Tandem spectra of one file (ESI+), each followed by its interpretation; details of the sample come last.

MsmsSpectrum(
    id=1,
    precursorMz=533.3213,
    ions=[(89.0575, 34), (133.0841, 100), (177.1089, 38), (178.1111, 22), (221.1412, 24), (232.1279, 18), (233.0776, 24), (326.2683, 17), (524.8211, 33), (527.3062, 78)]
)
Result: Unknown. RT = 210 s

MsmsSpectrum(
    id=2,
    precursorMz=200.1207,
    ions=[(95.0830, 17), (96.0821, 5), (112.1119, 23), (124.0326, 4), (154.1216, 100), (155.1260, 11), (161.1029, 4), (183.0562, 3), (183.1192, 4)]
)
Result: Fragments with one fitting formula: 112.1119 C7H14N+, 96.0821 C6H10N+. RT = 127 s

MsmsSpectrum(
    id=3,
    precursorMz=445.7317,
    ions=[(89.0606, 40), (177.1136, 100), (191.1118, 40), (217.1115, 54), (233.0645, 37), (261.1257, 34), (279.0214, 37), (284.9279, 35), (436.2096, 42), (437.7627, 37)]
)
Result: Fragments with one fitting formula: 89.0606 C4H9O2+. RT = 195 s

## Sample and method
Species: Homo sapiens
MS platform: maXis
This injection: extract: ethanol-water 1:1; material: facial skin swab; clinical group: healthy; method: C18 reverse phase, ESI positive, maXis
Title: Shiseido skin samples
